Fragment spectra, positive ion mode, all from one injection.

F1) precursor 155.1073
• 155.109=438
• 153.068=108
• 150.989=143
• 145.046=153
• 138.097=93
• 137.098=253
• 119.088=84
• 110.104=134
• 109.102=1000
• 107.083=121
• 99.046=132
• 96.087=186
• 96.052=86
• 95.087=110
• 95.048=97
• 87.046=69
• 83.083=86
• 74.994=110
Composition C9H15O2+; not identified further. A better scan would help confirm this. Elutes at 4.4 min.

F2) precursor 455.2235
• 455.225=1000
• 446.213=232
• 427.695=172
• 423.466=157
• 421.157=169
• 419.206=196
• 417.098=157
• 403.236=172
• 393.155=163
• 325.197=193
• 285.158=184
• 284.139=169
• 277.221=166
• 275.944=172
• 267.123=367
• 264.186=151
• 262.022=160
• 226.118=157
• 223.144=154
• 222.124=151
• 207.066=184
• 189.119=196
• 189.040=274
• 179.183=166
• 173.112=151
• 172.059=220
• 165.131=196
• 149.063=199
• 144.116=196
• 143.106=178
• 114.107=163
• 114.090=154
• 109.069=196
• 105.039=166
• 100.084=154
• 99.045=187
Best ion formula, uncertain: C21H36NaO9+. This ion alone may not settle the call. Much of the strong signal is not assigned to this ion. Elutes at 4.4 min.

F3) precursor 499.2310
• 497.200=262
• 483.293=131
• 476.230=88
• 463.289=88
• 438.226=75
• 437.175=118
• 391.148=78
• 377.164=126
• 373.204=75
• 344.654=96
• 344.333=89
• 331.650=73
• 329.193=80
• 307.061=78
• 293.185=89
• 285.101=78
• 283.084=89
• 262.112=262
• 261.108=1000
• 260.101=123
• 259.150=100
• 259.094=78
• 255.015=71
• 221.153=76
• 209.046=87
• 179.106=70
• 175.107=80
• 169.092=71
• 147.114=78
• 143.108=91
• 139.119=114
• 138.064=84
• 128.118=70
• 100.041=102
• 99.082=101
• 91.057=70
Best ion formula, uncertain: C26H36NaO8+. A better scan would help confirm this. Elutes at 4.4 min.

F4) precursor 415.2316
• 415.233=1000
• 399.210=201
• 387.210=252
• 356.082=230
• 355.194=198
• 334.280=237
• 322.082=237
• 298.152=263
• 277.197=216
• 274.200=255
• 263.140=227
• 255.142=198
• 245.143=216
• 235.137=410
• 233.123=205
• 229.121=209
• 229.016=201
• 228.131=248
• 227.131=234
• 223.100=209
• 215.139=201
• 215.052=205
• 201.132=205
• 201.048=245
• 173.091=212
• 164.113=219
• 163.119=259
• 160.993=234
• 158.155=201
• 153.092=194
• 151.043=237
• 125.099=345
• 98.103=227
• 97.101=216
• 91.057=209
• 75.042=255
Best ion formula, uncertain: C21H35O8+. This ion alone may not settle the call. Much of the strong signal is not assigned to this ion. Elutes at 4.4 min.

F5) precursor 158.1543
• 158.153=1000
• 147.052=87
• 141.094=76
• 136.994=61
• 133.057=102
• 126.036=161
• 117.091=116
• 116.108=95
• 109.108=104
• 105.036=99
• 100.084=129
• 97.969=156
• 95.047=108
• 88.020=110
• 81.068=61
Best ion formula, uncertain: C9H20NO+. A better scan would help confirm this. Elutes at 4.5 min.

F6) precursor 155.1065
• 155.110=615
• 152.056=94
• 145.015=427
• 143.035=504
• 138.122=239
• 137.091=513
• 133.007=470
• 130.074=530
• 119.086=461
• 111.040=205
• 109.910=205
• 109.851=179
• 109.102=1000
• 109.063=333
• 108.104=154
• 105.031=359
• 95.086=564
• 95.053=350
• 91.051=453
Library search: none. No formula scored well. Precursor loses 2 H2O to 119.086, CH2O2 to 109.102, C2H4O2 to 95.086. Low-mass fragments fit 109.102 C8H13+, 95.086 C7H11+. Elutes at 4.5 min.

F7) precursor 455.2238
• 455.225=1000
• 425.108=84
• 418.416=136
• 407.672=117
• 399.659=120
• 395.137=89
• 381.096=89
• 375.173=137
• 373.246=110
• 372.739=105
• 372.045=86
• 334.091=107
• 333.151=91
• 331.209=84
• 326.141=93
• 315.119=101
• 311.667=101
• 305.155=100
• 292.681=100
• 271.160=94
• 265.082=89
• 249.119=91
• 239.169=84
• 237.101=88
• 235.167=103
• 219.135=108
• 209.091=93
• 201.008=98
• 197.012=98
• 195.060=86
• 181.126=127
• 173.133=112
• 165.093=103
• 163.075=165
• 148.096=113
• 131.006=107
Best ion formula, uncertain: C21H36NaO9+. This ion alone may not settle the call. Elutes at 4.5 min.

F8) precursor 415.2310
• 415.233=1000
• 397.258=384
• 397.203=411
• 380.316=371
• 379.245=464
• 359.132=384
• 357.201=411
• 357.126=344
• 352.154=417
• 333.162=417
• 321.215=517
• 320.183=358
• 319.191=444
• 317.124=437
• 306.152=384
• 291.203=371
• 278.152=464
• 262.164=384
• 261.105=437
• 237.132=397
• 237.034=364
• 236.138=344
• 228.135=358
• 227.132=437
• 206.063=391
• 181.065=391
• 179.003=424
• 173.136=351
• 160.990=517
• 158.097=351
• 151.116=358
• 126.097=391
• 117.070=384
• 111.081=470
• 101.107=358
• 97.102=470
Best ion formula, uncertain: C21H35O8+. This ion alone may not settle the call. Much of the strong signal is not assigned to this ion. Elutes at 4.5 min.

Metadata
Organism or sample type: Homo sapiens
Instrument: maXis (Bruker Daltonics maXis series)
Preparation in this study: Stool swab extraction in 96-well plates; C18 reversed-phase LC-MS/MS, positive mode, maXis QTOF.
Material: human stool
Study: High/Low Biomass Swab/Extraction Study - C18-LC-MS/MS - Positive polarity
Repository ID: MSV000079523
